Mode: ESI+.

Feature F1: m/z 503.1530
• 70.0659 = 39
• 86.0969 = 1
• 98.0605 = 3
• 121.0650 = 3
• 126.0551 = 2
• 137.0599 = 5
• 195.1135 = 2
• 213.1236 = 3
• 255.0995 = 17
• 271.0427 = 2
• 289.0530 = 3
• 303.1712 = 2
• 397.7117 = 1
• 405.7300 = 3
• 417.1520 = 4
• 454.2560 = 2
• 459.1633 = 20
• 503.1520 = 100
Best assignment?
Mass differences fit CO2 to 459.1633, C3H2O3 to 417.1520. Fragments with one fitting formula: 137.0599 C8H9O2+, 121.0650 C8H9O+, 98.0605 C5H8NO+. Collision energy 27.5.

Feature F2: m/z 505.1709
• 69.0343 = 30 C4H5O+
• 81.0342 = 30 C5H5O+
• 85.0291 = 64 C4H5O2+
• 87.0083 = 32 C3H3O3+
• 91.0548 = 30 C7H7+
• 97.0290 = 41 C5H5O2+
• 107.0496 = 36 C7H7O+
• 109.0288 = 21 C6H5O2+
• 119.0495 = 26 C8H7O+
• 121.0651 = 18 C8H9O+
• 127.0392 = 34 C6H7O3+
• 151.0754 = 18 C9H11O2+
• 257.1174 = 36 C16H17O3+
• 267.1017 = 19 C17H15O3+
• 269.1172 = 29 C17H17O3+
• 271.1328 = 20 C17H19O3+
• 279.1017 = 29 C18H15O3+
• 281.1173 = 100 C18H17O3+
Annotation?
Best ion formula, uncertain: C25H29O11+. Estimated probability 0.86. Collision energy 27.5.

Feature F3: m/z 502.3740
• 55.0554 = 1
• 57.0342 = 1
• 57.0708 = 31 C4H9+
• 67.0550 = 4 C5H7+
• 71.0499 = 29 C4H7O+
• 71.0864 = 1
• 95.0861 = 4
• 109.1017 = 4
• 113.0965 = 100 C7H13O+
• 127.1118 = 16 C8H15O+
• 141.0910 = 62 C8H13O2+
• 142.0949 = 2
• 253.8712 = 1
• 255.1588 = 2
• 327.2531 = 53 C19H35O4+
• 341.2323 = 17 C19H33O5+
• 383.3181 = 1
• 405.2964 = 1
Which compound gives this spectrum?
Best ion formula, uncertain: C27H52NO7+. Collision energy 27.5.

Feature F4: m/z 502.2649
• 69.0343 = 4 C4H5O+
• 85.0290 = 7 C4H5O2+
• 122.0964 = 3
• 137.0595 = 2
• 150.0914 = 8 C9H12NO+
• 192.1382 = 4 C12H18NO+
• 216.1382 = 3
• 220.1696 = 8 C14H22NO+
• 222.1488 = 3
• 230.1538 = 3
• 248.1644 = 23 C15H22NO2+
• 276.1958 = 16 C17H26NO2+
• 286.1805 = 3
• 294.2064 = 11 C17H28NO3+
• 304.1906 = 18 C18H26NO3+
• 322.2010 = 10 C18H28NO4+
• 340.2117 = 100 C18H30NO5+
• 341.2152 = 4
What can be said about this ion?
Ion C24H40NO10+, likely [M+H]+ of C24H39NO10; structure open. Estimated probability 0.80. Collision energy 27.5.

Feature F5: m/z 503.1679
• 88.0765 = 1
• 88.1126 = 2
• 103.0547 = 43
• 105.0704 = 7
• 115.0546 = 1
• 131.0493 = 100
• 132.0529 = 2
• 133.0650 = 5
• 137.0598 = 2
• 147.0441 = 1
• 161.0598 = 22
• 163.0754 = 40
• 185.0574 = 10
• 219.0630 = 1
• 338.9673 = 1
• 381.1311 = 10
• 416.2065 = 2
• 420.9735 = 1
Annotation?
Fragments with one fitting formula: 105.0704 C8H9+, 103.0547 C8H7+. Collision energy 27.5.

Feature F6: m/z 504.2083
• 85.0290 = 2
• 93.0340 = 1
• 107.0493 = 2
• 129.0701 = 7 C10H9+
• 135.0443 = 2
• 137.0598 = 2
• 149.0235 = 13 C8H5O3+
• 157.0648 = 3
• 175.0757 = 1
• 179.0341 = 3
• 185.0602 = 1
• 193.0862 = 2
• 203.0703 = 19 C12H11O3+
• 221.0808 = 100 C12H13O4+
• 222.0841 = 2
• 239.0913 = 6 C12H15O5+
• 259.0968 = 2
• 325.1283 = 2
Which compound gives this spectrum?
Best ion formula, uncertain: C22H34NO12+. Estimated probability 0.81. Collision energy 27.5.

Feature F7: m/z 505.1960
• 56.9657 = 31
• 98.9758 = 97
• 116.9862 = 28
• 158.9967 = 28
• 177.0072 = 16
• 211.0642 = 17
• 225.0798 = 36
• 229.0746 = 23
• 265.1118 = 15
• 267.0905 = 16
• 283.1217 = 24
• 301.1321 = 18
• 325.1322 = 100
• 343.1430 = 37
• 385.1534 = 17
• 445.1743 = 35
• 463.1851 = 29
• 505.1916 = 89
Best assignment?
Likely calcium adduct ion: CaC16H38N4O9Cl+. Estimated probability 0.57. Collision energy 27.5.

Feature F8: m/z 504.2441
• 70.0660 = 15 C4H8N+
• 80.0502 = 44 C5H6N+
• 95.0497 = 28 C6H7O+
• 98.0606 = 7 C5H8NO+
• 113.0602 = 6 C6H9O2+
• 120.0809 = 9 C8H10N+
• 123.0443 = 4 C7H7O2+
• 138.0914 = 32 C8H12NO+
• 141.0549 = 7 C7H9O3+
• 148.0757 = 9 C9H10NO+
• 156.1021 = 18 C8H14NO2+
• 166.0865 = 9 C9H12NO2+
• 184.0970 = 43 C9H14NO3+
• 202.1075 = 39 C9H16NO4+
• 213.1241 = 6
• 468.2232 = 10 C23H34NO9+ loss of 2 H2O
• 486.2341 = 30 C23H36NO10+ loss of H2O
• 504.2425 = 100 C23H38NO11+ precursor
Best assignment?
Best ion formula, uncertain: C23H38NO11+. Estimated probability 0.84. Collision energy 27.5.

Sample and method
Study organism: Stemona japonica
MS platform: Q Exactive
Project: Reference metabolome of Stemona japonica, several tissues, redundant spectra removed
